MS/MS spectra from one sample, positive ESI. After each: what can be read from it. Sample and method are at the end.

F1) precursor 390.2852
57.0704   138 <C4H9+>; 70.0655   254; 71.0858   112 <C5H11+>; 72.0811   81; 79.0544   82 <C6H7+>; 81.0701   197 <C6H9+>; 84.0810   141; 86.0965   126; 93.0699   112 <C7H9+>; 95.0855   178 <C7H11+>; 107.0854   97 <C8H11+>; 109.1011   148 <C8H13+>; 116.0705   136; 119.0855   87 <C9H11+>; 121.1012   122 <C9H13+>; 122.0271   80; 133.1012   95 <C10H13+>; 149.0235   999 <C8H5O3+>; 167.0341   99 <C8H7O4+>; 245.0955   100; 308.2583   110 <C19H34NO2+ loss of CH6O4>; 373.3058   120
Annotation: Ion formula probably C20H40NO6+. This scan alone may not settle the call. (p = 0.75). RT 175 s.

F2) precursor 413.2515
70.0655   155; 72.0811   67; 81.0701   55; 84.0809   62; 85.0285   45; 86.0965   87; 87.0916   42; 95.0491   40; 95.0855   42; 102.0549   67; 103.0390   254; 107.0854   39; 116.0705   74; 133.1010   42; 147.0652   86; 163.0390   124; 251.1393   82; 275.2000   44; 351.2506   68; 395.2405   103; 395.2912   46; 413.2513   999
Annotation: Neutral losses: H2O to 395.2405. Fragments with one fitting formula: 133.1010 C10H13+, 116.0705 C5H10NO2+, 107.0854 C8H11+, 103.0390 C4H7O3+, 102.0549 C4H8NO2+, 95.0855 C7H11+, 87.0916 C4H11N2+, 86.0965 C5H12N+, 85.0285 C4H5O2+, 84.0809 C5H10N+, 81.0701 C6H9+, 72.0811 C4H10N+, 70.0655 C4H8N+. RT 176 s.

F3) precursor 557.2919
70.0655   469 <C4H8N+>; 72.0811   206 <C4H10N+>; 81.0699   77 <C6H9+>; 84.0444   198 <C4H6NO+>; 84.0810   286 <C5H10N+>; 85.0284   77 <C4H5O2+>; 86.0966   578 <C5H12N+>; 103.0389   68 <C4H7O3+>; 109.0643   100 <C7H9O+>; 109.1010   70 <C8H13+>; 110.0711   218 <C5H8N3+>; 116.0706   186 <C5H10NO2+>; 120.0806   182 <C8H10N+>; 127.0391   84 <C6H7O3+>; 130.0500   72 <C5H8NO3+>; 136.0754   64 <C8H10NO+>; 137.0954   65 <C9H13O+>; 140.0685   93 <C5H11NNaO2+>; 149.0957   65 <C10H13O+>; 395.2403   70; 539.2800   66; 557.2950   999 <C27H42N4NaO7+ precursor>
Annotation: Ion formula probably C27H42N4NaO7+. This ion alone may not settle the call. (p = 0.58). RT 178 s.

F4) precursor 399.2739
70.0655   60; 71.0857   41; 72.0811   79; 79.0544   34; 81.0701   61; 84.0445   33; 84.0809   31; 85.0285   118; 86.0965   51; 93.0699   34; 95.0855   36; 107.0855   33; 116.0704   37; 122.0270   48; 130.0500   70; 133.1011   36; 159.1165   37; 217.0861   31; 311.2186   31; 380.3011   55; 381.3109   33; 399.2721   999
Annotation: Fragments with one fitting formula: 159.1165 C12H15+, 133.1011 C10H13+, 130.0500 C5H8NO3+, 116.0704 C5H10NO2+, 107.0855 C8H11+, 95.0855 C7H11+, 93.0699 C7H9+, 86.0965 C5H12N+, 85.0285 C4H5O2+, 84.0809 C5H10N+, 84.0445 C4H6NO+, 81.0701 C6H9+, 79.0544 C6H7+, 72.0811 C4H10N+, 71.0857 C5H11+, 70.0655 C4H8N+. RT 181 s.

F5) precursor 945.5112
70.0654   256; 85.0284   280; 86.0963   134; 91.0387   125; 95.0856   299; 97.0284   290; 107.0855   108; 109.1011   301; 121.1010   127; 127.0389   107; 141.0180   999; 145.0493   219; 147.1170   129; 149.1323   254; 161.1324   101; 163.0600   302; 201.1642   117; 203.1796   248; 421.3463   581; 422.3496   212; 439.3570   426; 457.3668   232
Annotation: Fragments with one fitting formula: 161.1324 C12H17+, 149.1323 C11H17+, 147.1170 C11H15+, 121.1010 C9H13+, 109.1011 C8H13+, 107.0855 C8H11+, 95.0856 C7H11+, 91.0387 C3H7O3+, 86.0963 C5H12N+, 85.0284 C4H5O2+, 70.0654 C4H8N+. RT 182 s.

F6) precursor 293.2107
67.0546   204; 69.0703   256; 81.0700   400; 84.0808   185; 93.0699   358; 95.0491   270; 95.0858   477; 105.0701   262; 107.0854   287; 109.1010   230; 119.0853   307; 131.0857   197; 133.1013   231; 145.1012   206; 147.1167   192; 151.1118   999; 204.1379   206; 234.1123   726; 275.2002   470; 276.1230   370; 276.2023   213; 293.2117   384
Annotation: Neutral losses: H2O to 275.2002. Fragments with one fitting formula: 147.1167 C11H15+, 145.1012 C11H13+, 133.1013 C10H13+, 131.0857 C10H11+, 119.0853 C9H11+, 109.1010 C8H13+, 107.0854 C8H11+, 105.0701 C8H9+, 95.0858 C7H11+, 93.0699 C7H9+, 84.0808 C5H10N+, 81.0700 C6H9+, 69.0703 C5H9+, 67.0546 C5H7+. RT 188 s.

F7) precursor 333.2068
81.0701   540 <C6H9+>; 93.0699   426 <C7H9+>; 95.0856   479 <C7H11+>; 107.0855   557 <C8H11+>; 119.0855   389 <C9H11+>; 121.1011   350 <C9H13+>; 122.0270   999; 130.0650   451; 131.0856   346 <C10H11+>; 135.0805   588 <C9H11O+>; 147.1171   342 <C11H15+>; 159.1167   390 <C12H15+>; 164.0377   624; 173.1325   481 <C13H17+>; 201.1275   318 <C14H17O+>; 219.1380   802 <C14H19O2+>; 237.1475   429 <C14H21O3+ loss of C6H8O>; 255.1588   602 <C14H23O4+ loss of C6H6>; 269.1891   478 <C19H25O+ loss of CH2O2 + H2O>; 287.1998   461 <C19H27O2+ loss of CH2O2>; 315.1956   706 <C20H27O3+ loss of H2O>; 333.2055   447 <C20H29O4+ precursor>
Annotation: Ion C20H29O4+, likely [M+H]+ of C20H28O4; structure open. (p = 0.76). RT 192 s.
Possible structures for C20H28O4 [M+H]+ (probability): 0.11 Marrubiin, CC1CC2OC(=O)C3(C)CCCC(C)(C23)C1(O)CCc1ccoc1 | 0.89 other

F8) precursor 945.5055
73.0288   181 <C3H5O2+>; 85.0285   398 <C4H5O2+>; 95.0856   330 <C7H11+>; 97.0285   350 <C5H5O2+>; 109.1012   300 <C8H13+>; 121.1013   227 <C9H13+>; 127.0389   181 <C6H7O3+>; 133.1013   224 <C10H13+>; 135.1170   248 <C10H15+>; 141.0182   999 <C6H5O4+>; 145.0496   244 <C6H9O4+>; 149.1327   263 <C11H17+>; 161.1326   188 <C12H17+>; 163.0603   191 <C6H11O5+>; 177.1640   209 <C13H21+>; 189.1639   251 <C14H21+>; 201.1639   301 <C15H21+>; 203.1797   223 <C15H23+>; 421.3470   656 <C30H45O+>; 439.3573   516 <C30H47O2+>; 440.3599   184; 457.3676   190 <C30H49O3+>
Annotation: Ion C47H77O19+, likely [M+H]+ of C47H76O19; structure open. (p = 0.99). RT 193 s.
Possible structures for C47H76O19 [M+H]+ (probability): 0.15 Kudzusaponin SA2, CC1(C)CC2C3=CCC4C5(C)CCC(OC6OC(C(=O)O)C(O)C(O)C6OC6OC(CO)C(O)C(O)C6O)C(C)(CO)C5CCC4(C)C3(C)CCC2(C)C(OC2OCC(O)C(O)C2O)C1O | 0.85 other

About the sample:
Organism: Mus musculus
Acquired on: Q Exactive
Preparation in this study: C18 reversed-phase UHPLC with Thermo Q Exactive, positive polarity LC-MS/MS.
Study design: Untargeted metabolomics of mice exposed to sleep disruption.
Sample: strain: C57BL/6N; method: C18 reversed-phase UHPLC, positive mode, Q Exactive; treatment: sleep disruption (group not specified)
Dataset: ONR MouseStudy
MassIVE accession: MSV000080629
